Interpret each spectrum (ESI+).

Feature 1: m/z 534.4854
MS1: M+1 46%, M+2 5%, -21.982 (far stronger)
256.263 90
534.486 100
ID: The ion is C32H65NNaO3+. This ion alone may not settle the call. Retention 7.2 min. Collision energy 25.

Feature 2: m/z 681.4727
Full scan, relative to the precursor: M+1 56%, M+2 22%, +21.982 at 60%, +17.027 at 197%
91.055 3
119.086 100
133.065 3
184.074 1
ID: Best ion formula, uncertain: C42H65O7+. This ion alone may not settle the call. Estimated probability 0.82. Retention 7.3 min. Collision energy 25.

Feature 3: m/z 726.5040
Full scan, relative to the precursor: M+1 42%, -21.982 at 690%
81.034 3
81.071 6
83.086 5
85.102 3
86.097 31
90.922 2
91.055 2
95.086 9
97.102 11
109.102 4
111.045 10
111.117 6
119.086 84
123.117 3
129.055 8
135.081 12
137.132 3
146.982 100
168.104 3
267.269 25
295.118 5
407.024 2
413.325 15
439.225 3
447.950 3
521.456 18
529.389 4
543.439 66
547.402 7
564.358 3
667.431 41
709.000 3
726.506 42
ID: C38H74NNaO8P+; most likely C38H74NO8P as [M+Na]+. No structure assigned. A better scan would help confirm this. Estimated probability 0.81. Retention 7.3 min. Collision energy 25.

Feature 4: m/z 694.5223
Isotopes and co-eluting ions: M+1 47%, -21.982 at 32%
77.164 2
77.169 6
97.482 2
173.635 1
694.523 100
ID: The ion is C38H73NNaO8+. This ion alone may not settle the call. Retention 7.3 min. Collision energy 25.

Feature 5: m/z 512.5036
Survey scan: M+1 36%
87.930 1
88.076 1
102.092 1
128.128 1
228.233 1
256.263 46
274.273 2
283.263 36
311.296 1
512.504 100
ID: The ion is C32H66NO3+. Retention 7.3 min. Collision energy 25.

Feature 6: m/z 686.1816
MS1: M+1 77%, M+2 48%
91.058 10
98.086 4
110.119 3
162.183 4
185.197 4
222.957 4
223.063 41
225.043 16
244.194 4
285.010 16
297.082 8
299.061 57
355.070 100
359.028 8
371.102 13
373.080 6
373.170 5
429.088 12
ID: Likely siloxane background ion. Estimated probability 0.95. Retention 7.3 min. Collision energy 25.

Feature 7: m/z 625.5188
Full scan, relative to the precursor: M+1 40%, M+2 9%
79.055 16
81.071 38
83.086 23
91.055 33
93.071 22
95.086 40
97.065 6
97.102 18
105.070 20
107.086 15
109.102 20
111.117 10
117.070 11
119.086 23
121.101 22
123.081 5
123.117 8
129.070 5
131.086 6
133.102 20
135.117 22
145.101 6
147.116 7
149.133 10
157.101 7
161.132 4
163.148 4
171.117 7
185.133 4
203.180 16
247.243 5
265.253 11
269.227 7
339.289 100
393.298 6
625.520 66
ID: The ion is C41H69O4+. Likely class: Glycerolipids. Estimated probability 0.98. Retention 7.3 min. Collision energy 25.

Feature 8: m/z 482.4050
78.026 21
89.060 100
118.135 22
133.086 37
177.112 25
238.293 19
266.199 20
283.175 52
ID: [M+NH4]+ of C25H52O7; a weak lead is CCCCCCCCCCCCCOCCOCCOCCOCCOCCOCCO or something close to it. Retention 7.2 min. Collision energy 25.

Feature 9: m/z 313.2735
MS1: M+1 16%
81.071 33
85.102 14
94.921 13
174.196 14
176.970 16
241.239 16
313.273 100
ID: Best ion formula, uncertain: C19H37O3+. May be an in-source fragment. Retention 7.1 min. Collision energy 25.

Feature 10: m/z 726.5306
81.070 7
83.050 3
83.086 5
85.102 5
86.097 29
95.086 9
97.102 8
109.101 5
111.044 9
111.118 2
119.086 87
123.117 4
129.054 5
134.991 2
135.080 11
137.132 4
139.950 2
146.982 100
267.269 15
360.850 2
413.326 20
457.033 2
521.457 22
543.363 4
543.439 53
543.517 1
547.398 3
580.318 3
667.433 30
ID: Fragments with one fitting formula: 119.086 C9H11+, 111.044 C6H7O2+, 97.102 C7H13+, 95.086 C7H11+, 86.097 C5H12N+. The spectrum may be mixed. Retention 7.3 min. Collision energy 25.

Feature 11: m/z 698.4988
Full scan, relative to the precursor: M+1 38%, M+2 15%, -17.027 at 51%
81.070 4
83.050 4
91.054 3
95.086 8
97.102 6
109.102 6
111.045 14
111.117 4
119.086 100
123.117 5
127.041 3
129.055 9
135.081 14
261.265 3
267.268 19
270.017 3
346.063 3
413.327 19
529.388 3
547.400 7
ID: [M+NH4]+ of C42H64O7; a weak lead is CCCCCCCCCCCCCCCCCC(=O)OCC(O)C1OC(c2ccc(C)c(C)c2)OC2COC(c3ccc(C)c(C)c3)OC21 or something close to it. Estimated probability 0.56. Retention 7.3 min. Collision energy 25.
Candidates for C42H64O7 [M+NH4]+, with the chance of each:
  CCCCCCCCCCCCCCCCCC(=O)OCC(O)C1OC(c2ccc(C)c(C)c2)OC2COC(c3ccc(C)c(C)c3)OC21 (0.56)
  something else (0.44)

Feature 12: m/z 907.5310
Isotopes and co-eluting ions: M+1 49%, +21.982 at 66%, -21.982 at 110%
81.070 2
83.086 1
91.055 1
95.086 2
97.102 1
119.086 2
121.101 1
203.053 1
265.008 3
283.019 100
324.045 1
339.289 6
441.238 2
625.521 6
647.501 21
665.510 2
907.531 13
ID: The ion is C47H81NaO13P+. Retention 7.2 min. Collision energy 25.

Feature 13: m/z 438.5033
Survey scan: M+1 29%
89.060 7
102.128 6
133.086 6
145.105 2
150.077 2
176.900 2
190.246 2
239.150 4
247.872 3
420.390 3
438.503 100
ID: Best ion formula, uncertain: C30H64N+. Retention 7.2 min. Collision energy 25.

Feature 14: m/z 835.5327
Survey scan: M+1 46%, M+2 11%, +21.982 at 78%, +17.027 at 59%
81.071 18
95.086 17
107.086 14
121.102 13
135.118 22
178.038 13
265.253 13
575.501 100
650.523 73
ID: The ion is C43H80O13P+. A better scan would help confirm this. Retention 7.1 min. Collision energy 25.

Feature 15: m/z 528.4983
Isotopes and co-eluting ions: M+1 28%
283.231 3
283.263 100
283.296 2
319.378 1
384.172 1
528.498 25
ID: Best ion formula, uncertain: C32H66NO4+. A better scan would help confirm this. Retention 7.3 min. Collision energy 25.

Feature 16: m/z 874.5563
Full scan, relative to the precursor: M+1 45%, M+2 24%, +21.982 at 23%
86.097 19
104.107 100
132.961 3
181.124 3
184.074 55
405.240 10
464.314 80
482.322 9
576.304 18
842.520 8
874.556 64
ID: Fragments with one fitting formula: 104.107 C5H14NO+, 86.097 C5H12N+. Retention 7.2 min. Collision energy 25.

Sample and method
Mass spectrometer: Thermo Q Exactive Orbitrap
Method: positive ion mode
Run type: pooled QC
Sample: material: Renal cancer cells (RCC4); chromatography: Reversed phase; ACQUITY UPLC CSH C18 (150 x 2.1mm,1.7um)
Project: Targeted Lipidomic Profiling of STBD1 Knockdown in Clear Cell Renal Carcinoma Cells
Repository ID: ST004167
